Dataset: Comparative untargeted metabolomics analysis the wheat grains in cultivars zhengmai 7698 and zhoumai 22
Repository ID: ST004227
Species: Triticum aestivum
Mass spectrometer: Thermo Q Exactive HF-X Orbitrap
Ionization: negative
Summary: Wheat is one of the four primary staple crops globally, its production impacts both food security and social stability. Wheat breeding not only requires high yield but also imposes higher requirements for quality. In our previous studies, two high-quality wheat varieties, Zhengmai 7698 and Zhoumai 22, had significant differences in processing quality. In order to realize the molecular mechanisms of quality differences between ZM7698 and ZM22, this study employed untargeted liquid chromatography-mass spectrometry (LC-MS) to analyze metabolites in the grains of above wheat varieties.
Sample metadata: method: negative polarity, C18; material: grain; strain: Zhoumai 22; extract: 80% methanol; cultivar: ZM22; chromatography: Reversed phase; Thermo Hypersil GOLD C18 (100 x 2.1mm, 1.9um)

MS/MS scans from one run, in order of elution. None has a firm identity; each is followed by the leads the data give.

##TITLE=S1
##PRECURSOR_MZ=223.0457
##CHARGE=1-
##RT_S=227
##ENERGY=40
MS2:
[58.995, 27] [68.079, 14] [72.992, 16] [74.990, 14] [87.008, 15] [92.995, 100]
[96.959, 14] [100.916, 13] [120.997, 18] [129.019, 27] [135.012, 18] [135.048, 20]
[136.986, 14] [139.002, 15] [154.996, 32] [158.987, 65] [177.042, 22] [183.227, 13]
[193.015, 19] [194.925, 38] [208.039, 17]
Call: Ion formula probably C7H11O8-. This ion alone may not settle the call. Much of the strong signal is not assigned to this ion. The spectrum may be mixed.

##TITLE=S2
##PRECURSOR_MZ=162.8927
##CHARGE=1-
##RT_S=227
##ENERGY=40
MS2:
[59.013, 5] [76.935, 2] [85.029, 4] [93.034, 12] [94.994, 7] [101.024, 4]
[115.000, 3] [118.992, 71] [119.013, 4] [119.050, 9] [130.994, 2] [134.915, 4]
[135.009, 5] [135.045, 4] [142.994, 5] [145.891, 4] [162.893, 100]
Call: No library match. No confident formula. The spectrum may be mixed.

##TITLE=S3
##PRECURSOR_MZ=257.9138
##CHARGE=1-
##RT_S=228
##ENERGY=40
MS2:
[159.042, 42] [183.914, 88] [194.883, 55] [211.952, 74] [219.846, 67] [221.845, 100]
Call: Reads as inorganic or metal-containing ion. The spectrum may be mixed.

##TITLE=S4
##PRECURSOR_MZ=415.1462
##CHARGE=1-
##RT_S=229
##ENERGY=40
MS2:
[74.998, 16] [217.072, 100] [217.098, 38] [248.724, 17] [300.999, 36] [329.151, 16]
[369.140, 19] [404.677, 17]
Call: Ion formula probably C15H27O13-. This ion alone may not settle the call. Much of the strong signal is not assigned to this ion.

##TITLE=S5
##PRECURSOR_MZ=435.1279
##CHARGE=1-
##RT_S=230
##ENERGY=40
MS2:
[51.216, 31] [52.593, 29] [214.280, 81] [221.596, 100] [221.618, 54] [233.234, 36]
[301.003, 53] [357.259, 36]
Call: Ion formula probably C15H28ClO12-. This ion alone may not settle the call. Much of the strong signal is not assigned to this ion.

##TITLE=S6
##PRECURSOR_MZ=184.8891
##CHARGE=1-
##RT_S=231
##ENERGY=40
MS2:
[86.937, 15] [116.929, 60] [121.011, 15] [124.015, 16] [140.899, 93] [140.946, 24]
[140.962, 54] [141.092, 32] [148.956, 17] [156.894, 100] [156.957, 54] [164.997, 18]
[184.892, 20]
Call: Reads as inorganic or metal-containing ion. The spectrum may be mixed.

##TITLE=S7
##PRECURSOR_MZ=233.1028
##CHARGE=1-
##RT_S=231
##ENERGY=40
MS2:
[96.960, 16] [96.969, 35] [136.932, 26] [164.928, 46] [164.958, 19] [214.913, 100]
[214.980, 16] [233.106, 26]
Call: Reads as inorganic or metal-containing ion. The spectrum may be mixed.

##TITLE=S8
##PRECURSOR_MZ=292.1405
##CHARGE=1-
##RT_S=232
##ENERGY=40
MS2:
[92.050, 9] [C6H6N-] [130.086, 100] [C6H12NO2-] [202.109, 15] [246.060, 14]
Call: C12H22NO7-; most likely C12H23NO7 as [M-H]-. No structure assigned.
Chance of each structure for C12H23NO7 [M-H]-: Fructosyl isoleucine, CCC(C)C(NC1(CO)OC(CO)C(O)C1O)C(=O)O (15%) | CC(C)CC(N)C(=O)OC1C(O)C(O)OC(CO)C1O (7%) | Fructosyl leucine, CC(C)CC(NC1(CO)OC(CO)C(O)C1O)C(=O)O (6%) | other (72%)

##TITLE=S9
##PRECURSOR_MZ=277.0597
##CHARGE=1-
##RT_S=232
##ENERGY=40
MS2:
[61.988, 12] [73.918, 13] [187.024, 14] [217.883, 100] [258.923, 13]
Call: Reads as inorganic or metal-containing ion.

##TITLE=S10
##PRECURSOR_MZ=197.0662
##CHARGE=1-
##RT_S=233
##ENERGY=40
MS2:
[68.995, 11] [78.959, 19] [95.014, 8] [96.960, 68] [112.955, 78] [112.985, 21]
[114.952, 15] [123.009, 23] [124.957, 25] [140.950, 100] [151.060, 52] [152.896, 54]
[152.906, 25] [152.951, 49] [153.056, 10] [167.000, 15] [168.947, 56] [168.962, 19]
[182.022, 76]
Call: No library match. No confident formula. Mass differences fit CH2O2 to 151.060. The spectrum may be mixed.

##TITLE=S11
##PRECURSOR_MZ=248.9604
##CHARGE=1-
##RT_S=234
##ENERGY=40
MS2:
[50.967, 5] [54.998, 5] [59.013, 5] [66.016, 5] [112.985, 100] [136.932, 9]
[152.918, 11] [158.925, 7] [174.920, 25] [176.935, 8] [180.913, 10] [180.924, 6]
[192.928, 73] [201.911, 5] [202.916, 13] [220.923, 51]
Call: Reads as inorganic or metal-containing ion. The spectrum may be mixed.

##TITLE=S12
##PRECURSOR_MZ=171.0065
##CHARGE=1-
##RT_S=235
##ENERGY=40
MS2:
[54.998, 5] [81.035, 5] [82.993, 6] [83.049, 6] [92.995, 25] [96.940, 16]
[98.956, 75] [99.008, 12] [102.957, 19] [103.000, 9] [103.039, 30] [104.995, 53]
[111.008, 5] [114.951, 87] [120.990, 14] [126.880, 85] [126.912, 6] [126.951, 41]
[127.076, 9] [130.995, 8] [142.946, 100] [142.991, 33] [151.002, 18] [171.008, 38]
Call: Ion formula probably C3H8O6P-. This spectrum alone may not be enough to confirm it. Much of the strong signal is not assigned to this ion. The spectrum may be mixed.

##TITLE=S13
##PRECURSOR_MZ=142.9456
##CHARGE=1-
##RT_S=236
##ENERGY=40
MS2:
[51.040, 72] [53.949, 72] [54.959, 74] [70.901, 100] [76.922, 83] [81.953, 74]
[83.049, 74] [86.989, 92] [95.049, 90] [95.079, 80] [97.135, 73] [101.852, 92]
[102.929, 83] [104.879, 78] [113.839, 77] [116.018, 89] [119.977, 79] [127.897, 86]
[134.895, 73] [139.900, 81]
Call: Reads as inorganic or metal-containing ion. The spectrum may be mixed.

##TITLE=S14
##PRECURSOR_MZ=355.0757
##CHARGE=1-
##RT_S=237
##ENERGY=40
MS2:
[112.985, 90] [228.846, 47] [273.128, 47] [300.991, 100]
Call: Ion formula probably C12H16N2NaO9-. This ion alone may not settle the call. Much of the strong signal is not assigned to this ion.

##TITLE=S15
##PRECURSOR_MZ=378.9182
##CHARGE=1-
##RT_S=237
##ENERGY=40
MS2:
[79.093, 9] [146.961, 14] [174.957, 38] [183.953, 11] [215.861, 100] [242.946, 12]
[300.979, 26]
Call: Reads as inorganic or metal-containing ion. The spectrum may be mixed.

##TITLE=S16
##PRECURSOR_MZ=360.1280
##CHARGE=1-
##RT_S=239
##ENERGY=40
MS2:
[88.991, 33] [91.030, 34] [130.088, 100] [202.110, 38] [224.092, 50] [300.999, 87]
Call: Ion formula probably C13H23NNaO9-. This ion alone may not settle the call.
